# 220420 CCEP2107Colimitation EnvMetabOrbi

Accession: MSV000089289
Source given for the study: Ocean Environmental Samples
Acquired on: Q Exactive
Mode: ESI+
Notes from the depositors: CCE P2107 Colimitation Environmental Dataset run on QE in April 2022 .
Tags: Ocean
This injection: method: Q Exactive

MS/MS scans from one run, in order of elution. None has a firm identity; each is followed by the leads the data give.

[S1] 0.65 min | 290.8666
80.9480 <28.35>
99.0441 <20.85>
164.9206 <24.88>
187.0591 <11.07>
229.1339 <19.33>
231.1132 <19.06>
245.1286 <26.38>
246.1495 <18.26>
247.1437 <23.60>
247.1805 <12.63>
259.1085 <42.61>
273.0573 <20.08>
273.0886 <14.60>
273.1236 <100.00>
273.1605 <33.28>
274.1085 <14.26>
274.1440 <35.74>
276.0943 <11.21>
No confident formula. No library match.

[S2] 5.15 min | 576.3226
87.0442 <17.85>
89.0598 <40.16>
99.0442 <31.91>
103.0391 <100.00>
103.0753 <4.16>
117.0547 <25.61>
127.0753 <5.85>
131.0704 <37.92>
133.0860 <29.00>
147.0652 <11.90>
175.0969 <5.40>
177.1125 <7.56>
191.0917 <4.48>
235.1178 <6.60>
Likely formula C24H46O14 ([M+NH4]+, ion C24H50NO14+). Class: Carboxylic acids and derivatives. Confidence 0.82.
Assigned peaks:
87.0442 = C4H7O2+
89.0598 = C4H9O2+
99.0442 = C5H7O2+
103.0391 = C4H7O3+
103.0753 = C5H11O2+
117.0547 = C5H9O3+
127.0753 = C7H11O2+
131.0704 = C6H11O3+
133.0860 = C6H13O3+
147.0652 = C6H11O4+
175.0969 = C8H15O4+
177.1125 = C8H17O4+
191.0917 = C8H15O5+
235.1178 = C10H19O6+

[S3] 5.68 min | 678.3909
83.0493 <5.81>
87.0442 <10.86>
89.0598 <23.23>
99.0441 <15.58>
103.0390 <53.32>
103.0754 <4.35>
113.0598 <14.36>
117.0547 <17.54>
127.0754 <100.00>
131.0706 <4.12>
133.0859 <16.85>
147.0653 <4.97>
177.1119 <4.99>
Best ion formula, uncertain: C29H60NO16+. Confidence 0.57.
Assigned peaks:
83.0493 = C5H7O+
87.0442 = C4H7O2+
89.0598 = C4H9O2+
99.0441 = C5H7O2+
103.0390 = C4H7O3+
103.0754 = C5H11O2+
113.0598 = C6H9O2+
117.0547 = C5H9O3+
127.0754 = C7H11O2+
131.0706 = C6H11O3+
133.0859 = C6H13O3+
147.0653 = C6H11O4+
177.1119 = C8H17O4+

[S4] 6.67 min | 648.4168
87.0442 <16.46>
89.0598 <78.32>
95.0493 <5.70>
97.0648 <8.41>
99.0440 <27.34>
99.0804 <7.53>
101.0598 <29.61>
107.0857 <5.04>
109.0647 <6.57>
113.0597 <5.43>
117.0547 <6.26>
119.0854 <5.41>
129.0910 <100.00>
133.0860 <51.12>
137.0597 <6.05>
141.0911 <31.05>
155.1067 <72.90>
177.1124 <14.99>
Best ion formula, uncertain: C29H62NO14+. Confidence 0.54.
Assigned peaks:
87.0442 = C4H7O2+
89.0598 = C4H9O2+
95.0493 = C6H7O+
97.0648 = C6H9O+
99.0440 = C5H7O2+
99.0804 = C6H11O+
101.0598 = C5H9O2+
107.0857 = C8H11+
109.0647 = C7H9O+
113.0597 = C6H9O2+
117.0547 = C5H9O3+
119.0854 = C9H11+
129.0910 = C7H13O2+
133.0860 = C6H13O3+
137.0597 = C8H9O2+
141.0911 = C8H13O2+
155.1067 = C9H15O2+
177.1124 = C8H17O4+

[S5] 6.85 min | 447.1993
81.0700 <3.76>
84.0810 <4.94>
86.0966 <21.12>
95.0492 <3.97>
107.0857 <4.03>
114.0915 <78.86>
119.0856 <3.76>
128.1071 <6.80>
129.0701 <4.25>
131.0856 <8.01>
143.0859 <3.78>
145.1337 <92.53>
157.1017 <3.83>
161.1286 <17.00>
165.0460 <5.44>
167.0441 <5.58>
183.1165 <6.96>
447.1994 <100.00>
Small ions: 161.1286 C7H17N2O2+, 145.1337 C7H17N2O+, 131.0856 C10H11+, 128.1071 C7H14NO+, 114.0915 C6H12NO+, 86.0966 C5H12N+, 84.0810 C5H10N+. Formula candidates: C20H27N6O6+ 0.15. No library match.

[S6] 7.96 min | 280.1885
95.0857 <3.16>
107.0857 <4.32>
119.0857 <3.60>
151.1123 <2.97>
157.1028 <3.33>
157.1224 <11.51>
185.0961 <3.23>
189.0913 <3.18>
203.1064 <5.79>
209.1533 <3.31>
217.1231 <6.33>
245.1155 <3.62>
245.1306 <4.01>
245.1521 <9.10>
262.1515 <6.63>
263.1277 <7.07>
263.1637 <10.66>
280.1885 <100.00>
Ion formula C14H27NNaO3+; adduct and structure open. This ion alone may not settle the call.

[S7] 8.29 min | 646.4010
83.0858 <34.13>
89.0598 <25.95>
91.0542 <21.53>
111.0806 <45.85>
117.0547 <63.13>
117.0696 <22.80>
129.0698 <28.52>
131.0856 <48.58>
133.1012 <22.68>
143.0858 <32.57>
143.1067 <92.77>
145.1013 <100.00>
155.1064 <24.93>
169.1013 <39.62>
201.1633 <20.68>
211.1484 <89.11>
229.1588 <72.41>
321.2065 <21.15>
Likely formula C29H56O14 ([M+NH4]+, ion C29H60NO14+). A better scan would help confirm this. Confidence 0.88.
Assigned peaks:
83.0858 = C6H11+
89.0598 = C4H9O2+
91.0542 = C7H7+
111.0806 = C7H11O+
117.0547 = C5H9O3+
117.0696 = C9H9+
129.0698 = C10H9+
131.0856 = C10H11+
133.1012 = C10H13+
143.0858 = C11H11+
143.1067 = C8H15O2+
145.1013 = C11H13+
155.1064 = C9H15O2+
169.1013 = C13H13+
201.1633 = C15H21+
211.1484 = C16H19+
229.1588 = C16H21O+
321.2065 = C19H29O4+

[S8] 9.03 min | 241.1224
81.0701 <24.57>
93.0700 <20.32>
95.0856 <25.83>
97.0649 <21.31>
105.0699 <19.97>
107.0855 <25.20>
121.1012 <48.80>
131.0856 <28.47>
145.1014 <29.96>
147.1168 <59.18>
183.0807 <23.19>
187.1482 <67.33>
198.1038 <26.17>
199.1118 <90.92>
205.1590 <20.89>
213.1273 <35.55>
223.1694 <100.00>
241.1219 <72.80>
Ion formula C16H17O2+; adduct and structure open. Confidence 1.00.
Assigned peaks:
81.0701 = C6H9+
93.0700 = C7H9+
95.0856 = C7H11+
97.0649 = C6H9O+
105.0699 = C8H9+
107.0855 = C8H11+
121.1012 = C9H13+
131.0856 = C10H11+
145.1014 = C11H13+
183.0807 = C13H11O+
198.1038 = C14H14O+•
199.1118 = C14H15O+
213.1273 = C15H17O+
241.1219 = precursor

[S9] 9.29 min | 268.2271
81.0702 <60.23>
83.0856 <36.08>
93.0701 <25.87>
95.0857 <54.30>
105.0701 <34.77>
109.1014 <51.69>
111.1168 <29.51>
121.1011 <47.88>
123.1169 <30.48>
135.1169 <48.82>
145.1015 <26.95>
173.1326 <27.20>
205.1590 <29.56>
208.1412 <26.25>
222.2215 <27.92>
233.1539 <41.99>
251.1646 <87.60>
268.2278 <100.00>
Ion formula C16H30NO2+; adduct and structure open. Confidence 1.00.
Assigned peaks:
81.0702 = C6H9+
83.0856 = C6H11+
93.0701 = C7H9+
95.0857 = C7H11+
105.0701 = C8H9+
109.1014 = C8H13+
111.1168 = C8H15+
121.1011 = C9H13+
123.1169 = C9H15+
135.1169 = C10H15+
145.1015 = C11H13+
173.1326 = C13H17+
205.1590 = C14H21O+
222.2215 = C15H28N+
268.2278 = precursor

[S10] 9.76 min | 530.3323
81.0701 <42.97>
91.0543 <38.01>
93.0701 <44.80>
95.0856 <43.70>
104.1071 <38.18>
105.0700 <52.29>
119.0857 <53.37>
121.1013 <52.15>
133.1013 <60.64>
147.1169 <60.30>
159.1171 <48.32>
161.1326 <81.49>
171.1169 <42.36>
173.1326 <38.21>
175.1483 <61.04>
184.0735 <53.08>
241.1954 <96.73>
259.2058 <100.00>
Formula candidates: C27H48NO9+ 0.81. Assuming C27H48NO9+: fragments: 259.2058 C18H27O+, 241.1954 C18H25+, 175.1483 C13H19+, 173.1326 C13H17+, 171.1169 C13H15+, 161.1326 C12H17+, 159.1171 C12H15+, 147.1169 C11H15+, 133.1013 C10H13+, 121.1013 C9H13+, 119.0857 C9H11+, 105.0700 C8H9+, 95.0856 C7H11+, 93.0701 C7H9+, 91.0543 C7H7+, 81.0701 C6H9+. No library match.

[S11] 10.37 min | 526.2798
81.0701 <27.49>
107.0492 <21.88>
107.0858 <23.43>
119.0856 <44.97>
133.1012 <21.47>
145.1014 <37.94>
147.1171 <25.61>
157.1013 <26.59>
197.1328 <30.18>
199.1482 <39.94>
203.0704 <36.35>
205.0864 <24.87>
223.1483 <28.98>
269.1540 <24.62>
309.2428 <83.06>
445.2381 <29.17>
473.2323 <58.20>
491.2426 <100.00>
Likely formula C30H36O7 ([M+NH4]+, ion C30H40NO7+). Confidence 0.83.
Assigned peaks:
81.0701 = C6H9+
107.0492 = C7H7O+
107.0858 = C8H11+
119.0856 = C9H11+
133.1012 = C10H13+
145.1014 = C11H13+
147.1171 = C11H15+
157.1013 = C12H13+
197.1328 = C15H17+
199.1482 = C15H19+
203.0704 = C12H11O3+
205.0864 = C12H13O3+
223.1483 = C17H19+
269.1540 = C18H21O2+
309.2428 = C19H33O3+
445.2381 = C29H33O4+
473.2323 = C30H33O5+
491.2426 = C30H35O6+
